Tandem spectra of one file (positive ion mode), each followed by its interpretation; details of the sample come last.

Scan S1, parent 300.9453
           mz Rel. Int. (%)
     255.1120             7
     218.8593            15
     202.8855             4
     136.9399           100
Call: Probably not a sample metabolite as such: salt cluster ion, C6H9O6Na2K2+. (p = 0.97). RT 160 s.

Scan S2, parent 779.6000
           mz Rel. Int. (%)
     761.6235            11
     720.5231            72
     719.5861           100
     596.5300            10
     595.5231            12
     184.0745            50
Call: Tentative composition C43H85N2NaO6P+. RT 1079 s.

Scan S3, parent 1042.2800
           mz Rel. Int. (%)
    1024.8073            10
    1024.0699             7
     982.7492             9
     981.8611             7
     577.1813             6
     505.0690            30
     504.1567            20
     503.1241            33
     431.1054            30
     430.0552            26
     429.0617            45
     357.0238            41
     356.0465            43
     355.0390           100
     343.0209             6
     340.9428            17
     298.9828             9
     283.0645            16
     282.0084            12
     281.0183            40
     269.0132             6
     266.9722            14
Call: Reads as siloxane background ion. A better scan would help confirm this. (p = 0.93). RT 1497 s.

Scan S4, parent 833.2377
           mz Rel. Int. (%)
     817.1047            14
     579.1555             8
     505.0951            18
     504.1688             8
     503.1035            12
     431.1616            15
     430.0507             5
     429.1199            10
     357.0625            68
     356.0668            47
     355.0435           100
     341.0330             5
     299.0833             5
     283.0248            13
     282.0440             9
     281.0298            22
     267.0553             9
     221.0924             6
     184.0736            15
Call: Reads as siloxane background ion. A better scan would help confirm this. (p = 0.93). RT 1421 s.

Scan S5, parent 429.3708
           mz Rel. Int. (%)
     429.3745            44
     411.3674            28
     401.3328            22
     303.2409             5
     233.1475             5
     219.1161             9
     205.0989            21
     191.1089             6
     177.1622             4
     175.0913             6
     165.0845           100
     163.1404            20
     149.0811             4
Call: The ion is C29H49O2+. A better scan would help confirm this. Some main peaks are unassigned, so the spectrum may be mixed. RT 1246 s.

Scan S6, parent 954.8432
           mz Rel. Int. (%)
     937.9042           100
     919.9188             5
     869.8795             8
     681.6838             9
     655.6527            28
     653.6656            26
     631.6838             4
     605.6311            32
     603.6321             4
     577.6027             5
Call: Tentative composition C61H112NO6+. Some main peaks are unassigned, so the spectrum may be mixed. RT 1710 s.

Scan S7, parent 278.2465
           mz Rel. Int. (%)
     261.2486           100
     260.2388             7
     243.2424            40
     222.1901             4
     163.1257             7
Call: The ion is C18H32NO+. A better scan would help confirm this. Some main peaks are unassigned, so the spectrum may be mixed. RT 448 s.

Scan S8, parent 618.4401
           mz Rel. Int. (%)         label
     295.2104            11   C14H31O6+
     251.1844            14   C12H27O5+
     239.1481             5   C10H23O6+
     215.1275             5   C11H19O4+
     195.1224             6    C8H19O5+
     189.1481            27   C10H21O3+
     177.1117            28    C8H17O4+
     171.1012             7    C9H15O3+
     145.1220           100    C8H17O2+
     145.0857            24    C7H13O3+
     133.0856            74    C6H13O3+
     127.0749             6    C7H11O2+
     117.0907            16    C6H13O2+
     103.0749             5    C5H11O2+
     101.0956            27     C6H13O+
     101.0593            32     C5H9O2+
Call: Tentative composition C29H64NO12+. (p = 0.54). RT 222 s.

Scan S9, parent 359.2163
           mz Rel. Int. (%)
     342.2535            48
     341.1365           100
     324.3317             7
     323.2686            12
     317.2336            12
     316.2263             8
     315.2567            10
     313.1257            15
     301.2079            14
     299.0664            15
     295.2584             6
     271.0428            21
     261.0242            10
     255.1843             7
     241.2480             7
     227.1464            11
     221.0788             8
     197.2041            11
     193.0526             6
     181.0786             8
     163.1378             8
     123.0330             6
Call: The ion is C17H31N2O6+. This ion alone may not settle the call. RT 228 s.

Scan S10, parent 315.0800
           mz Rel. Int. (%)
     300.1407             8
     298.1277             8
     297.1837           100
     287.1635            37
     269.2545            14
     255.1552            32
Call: Tentative composition C10H16N2NaO8+. This ion alone may not settle the call. RT 142 s.

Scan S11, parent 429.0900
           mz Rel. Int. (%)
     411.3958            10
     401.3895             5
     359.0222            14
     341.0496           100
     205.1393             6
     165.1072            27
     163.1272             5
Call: Reads as siloxane background ion. A better scan would help confirm this. (p = 0.93). RT 995 s.

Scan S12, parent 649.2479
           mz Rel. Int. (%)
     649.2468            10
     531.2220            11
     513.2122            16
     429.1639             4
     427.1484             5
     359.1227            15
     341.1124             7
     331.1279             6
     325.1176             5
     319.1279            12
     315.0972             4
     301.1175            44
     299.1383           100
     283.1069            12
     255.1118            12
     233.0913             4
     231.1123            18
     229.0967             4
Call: Tentative formulas, best first: C33H37N4O10+ (score 0.23, explains 100%). RT 139 s.

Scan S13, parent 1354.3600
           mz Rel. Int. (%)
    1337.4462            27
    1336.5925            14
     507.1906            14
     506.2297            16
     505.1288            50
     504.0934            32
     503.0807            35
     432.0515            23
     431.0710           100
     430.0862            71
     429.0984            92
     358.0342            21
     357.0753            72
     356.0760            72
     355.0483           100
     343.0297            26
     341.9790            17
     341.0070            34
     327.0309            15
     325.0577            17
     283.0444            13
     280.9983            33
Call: Reads as siloxane background ion. A better scan would help confirm this. (p = 0.93). RT 1587 s.

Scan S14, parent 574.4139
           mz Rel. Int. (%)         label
     251.1844            26   C12H27O5+
     215.1271             5   C11H19O4+
     195.1221            11    C8H19O5+
     189.1479            12   C10H21O3+
     177.1115            25    C8H17O4+
     171.1010             6    C9H15O3+
     145.1218           100    C8H17O2+
     145.0856            19    C7H13O3+
     133.0855            45    C6H13O3+
     129.0906             5    C7H13O2+
     127.0749             5    C7H11O2+
     117.0906             9    C6H13O2+
     101.0955            15     C6H13O+
     101.0592            22     C5H9O2+
Call: Tentative composition C27H60NO11+. Likely class: Organooxygen compounds. (p = 0.56). RT 225 s.
Ranked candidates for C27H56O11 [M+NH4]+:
  20% CCCCCCCOCCOCCOCCOCCOCCOCCOCCOCCOCCOCCO
  4% CCCCOCCOCCOCCOCCOCCOCCOCCOCCOCCOCCOCCC
  4% CCCCOCCOCCOCCOCCOCCOCCOCCOCCOCCOCCOC(C)C
  72% other

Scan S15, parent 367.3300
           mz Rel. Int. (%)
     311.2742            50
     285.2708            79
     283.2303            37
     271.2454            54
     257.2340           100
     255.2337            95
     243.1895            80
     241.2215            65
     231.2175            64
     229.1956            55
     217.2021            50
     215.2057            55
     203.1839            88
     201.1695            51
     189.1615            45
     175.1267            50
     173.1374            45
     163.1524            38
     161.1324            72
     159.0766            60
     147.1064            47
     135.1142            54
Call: Tentative composition C22H43N2O2+. RT 1683 s.

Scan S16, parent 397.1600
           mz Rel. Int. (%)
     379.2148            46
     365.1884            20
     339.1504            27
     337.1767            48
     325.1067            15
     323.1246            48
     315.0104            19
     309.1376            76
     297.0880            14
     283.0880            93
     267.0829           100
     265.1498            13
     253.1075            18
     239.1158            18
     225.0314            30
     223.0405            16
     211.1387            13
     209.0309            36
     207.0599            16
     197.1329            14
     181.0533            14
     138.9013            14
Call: Tentative composition C21H26NaO6+. RT 172 s.

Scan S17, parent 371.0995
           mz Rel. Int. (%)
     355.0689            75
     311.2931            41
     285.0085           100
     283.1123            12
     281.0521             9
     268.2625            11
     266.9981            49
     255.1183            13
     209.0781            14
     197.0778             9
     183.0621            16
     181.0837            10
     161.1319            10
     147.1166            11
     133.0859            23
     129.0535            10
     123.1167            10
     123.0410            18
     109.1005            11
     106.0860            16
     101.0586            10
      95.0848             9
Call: Fragments with one fitting formula: 161.1319 C12H17+, 147.1166 C11H15+, 133.0859 C6H13O3+, 123.1167 C9H15+, 109.1005 C8H13+, 106.0860 C4H12NO2+, 95.0848 C7H11+. RT 857 s.

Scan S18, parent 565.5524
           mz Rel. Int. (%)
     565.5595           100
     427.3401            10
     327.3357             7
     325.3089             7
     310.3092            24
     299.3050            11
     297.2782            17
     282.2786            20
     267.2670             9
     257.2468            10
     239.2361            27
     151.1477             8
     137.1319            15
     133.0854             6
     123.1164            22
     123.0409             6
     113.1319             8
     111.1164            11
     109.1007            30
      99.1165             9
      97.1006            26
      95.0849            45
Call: Tentative formulas, best first: C37H73O3+ (score 0.54, explains 76%). Top candidate: [M+H]+ of C37H72O3. Assuming C37H73O3+: main product ions: 325.3089 C21H41O2+, 297.2782 C19H37O2+, 267.2670 C18H35O+, 257.2468 C16H33O2+, 239.2361 C16H31O+, 151.1477 C11H19+, 137.1319 C10H17+, 123.1164 C9H15+, 113.1319 C8H17+, 111.1164 C8H15+, 109.1007 C8H13+, 99.1165 C7H15+, 97.1006 C7H13+, 95.0849 C7H11+. RT 1806 s.

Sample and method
Organism or sample type: Homo sapiens
MS platform: LTQ Velos ETD
Run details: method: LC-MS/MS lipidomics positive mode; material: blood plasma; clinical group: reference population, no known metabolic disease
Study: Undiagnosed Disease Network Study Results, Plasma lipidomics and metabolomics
